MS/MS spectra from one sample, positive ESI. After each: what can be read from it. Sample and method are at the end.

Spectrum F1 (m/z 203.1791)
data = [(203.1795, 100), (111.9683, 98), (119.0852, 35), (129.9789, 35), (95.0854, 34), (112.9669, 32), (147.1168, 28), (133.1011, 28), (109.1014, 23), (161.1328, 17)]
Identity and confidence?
Composition C15H23+; not identified further. Observed at 8.1 min.
Peaks:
  m/z 95.0854 C7H11+
  m/z 109.1014 C8H13+ (C7H10 lost)
  m/z 119.0852 C9H11+ (C6H12 lost)
  m/z 133.1011 C10H13+ (C5H10 lost)
  m/z 147.1168 C11H15+ (C4H8 lost)
  m/z 161.1328 C12H17+ (C3H6 lost)
  m/z 203.1795 precursor

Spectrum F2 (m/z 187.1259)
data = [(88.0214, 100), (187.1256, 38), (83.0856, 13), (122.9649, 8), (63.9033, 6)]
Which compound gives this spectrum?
Tentatively 3-cyclohexyl-1,1-dimethylthiourea, CN(C)C(=S)NC1CCCCC1 (C9H18N2S, [M+H]+). Observed at 8.7 min.
Peaks:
  m/z 83.0856 C6H11+
  m/z 88.0214 C3H6NS+ (C6H13N lost)
  m/z 187.1256 precursor
Chance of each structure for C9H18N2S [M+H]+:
  3-cyclohexyl-1,1-dimethylthiourea, CN(C)C(=S)NC1CCCCC1 (0.62)
  other (0.38)

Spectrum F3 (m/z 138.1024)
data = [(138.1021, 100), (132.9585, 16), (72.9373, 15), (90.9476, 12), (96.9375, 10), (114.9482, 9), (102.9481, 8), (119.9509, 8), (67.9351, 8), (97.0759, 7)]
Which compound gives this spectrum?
Composition C7H12N3+; not identified further. A better scan would help confirm this. Observed at 11.8 min.

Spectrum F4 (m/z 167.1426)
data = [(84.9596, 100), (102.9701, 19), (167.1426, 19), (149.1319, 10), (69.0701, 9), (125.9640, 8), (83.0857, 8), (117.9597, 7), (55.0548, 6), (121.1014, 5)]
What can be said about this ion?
Composition C11H19O+; not identified further. Some main peaks are unassigned, so the spectrum may be mixed. Observed at 7.0 min.

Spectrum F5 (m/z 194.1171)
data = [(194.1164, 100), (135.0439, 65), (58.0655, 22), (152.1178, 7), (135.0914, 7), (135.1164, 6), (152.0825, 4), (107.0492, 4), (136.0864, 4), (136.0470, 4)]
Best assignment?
Composition C11H16NO2+; not identified further. A better scan would help confirm this. Observed at 11.8 min.
Peaks:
  m/z 58.0655 C3H8N+
  m/z 107.0492 C7H7O+ (C4H9NO lost)
  m/z 135.0439 C8H7O2+ (C3H9N lost)
  m/z 135.1164 C10H15+ (CHNO2 lost)
  m/z 194.1164 precursor
Chance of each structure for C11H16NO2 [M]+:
  (4-carboxyphenyl)methyl-trimethylazanium, C[N+](C)(C)Cc1ccc(C(=O)O)cc1 (0.34)
  other (0.66)

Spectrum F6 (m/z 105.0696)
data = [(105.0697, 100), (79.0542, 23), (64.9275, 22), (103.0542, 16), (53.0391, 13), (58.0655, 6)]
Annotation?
Composition C8H9+; not identified further. Observed at 7.1 min.

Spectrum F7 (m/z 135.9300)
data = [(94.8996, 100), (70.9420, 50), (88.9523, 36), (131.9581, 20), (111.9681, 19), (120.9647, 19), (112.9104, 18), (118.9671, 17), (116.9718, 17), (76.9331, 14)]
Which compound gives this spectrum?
Likely inorganic or metal-containing ion. Observed at 11.9 min.

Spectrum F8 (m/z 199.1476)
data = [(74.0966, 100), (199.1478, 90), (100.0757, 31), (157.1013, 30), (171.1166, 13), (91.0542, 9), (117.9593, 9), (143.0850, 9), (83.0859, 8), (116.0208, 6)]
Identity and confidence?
Composition C15H19+; not identified further. A better scan would help confirm this. Observed at 7.0 min.

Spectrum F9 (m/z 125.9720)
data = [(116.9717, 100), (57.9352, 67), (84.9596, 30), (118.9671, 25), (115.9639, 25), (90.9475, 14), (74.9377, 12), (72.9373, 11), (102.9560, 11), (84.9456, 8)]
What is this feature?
Likely inorganic or metal-containing ion. Observed at 11.9 min.

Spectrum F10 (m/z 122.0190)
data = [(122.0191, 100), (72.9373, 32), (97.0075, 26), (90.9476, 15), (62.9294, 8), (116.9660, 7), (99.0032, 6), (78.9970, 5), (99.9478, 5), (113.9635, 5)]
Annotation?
Likely inorganic or metal-containing ion. A better scan would help confirm this. Observed at 12.3 min.

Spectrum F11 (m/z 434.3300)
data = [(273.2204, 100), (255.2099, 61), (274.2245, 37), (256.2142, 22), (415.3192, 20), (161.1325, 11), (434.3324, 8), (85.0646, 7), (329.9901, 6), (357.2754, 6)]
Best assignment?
Fragments with one fitting formula: 161.1325 C12H17+, 85.0646 C5H9O+. No confident formula. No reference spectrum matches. Observed at 7.0 min.

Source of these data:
Organism: Mus musculus
Mass spectrometer: Q Exactive
Study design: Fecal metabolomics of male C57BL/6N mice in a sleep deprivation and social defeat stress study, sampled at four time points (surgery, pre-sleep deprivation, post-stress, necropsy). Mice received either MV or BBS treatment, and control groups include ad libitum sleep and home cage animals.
Latitude and longitude as deposited: 42.06 N, 87.67 W
Material: stool
Time: necropsy
Extract: methanol-water (1:1)
Sleep: ad libitum
Treatment: MV
Method: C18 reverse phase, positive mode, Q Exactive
Strain: C57BL/6N
Dataset: ONR Primary - Stool
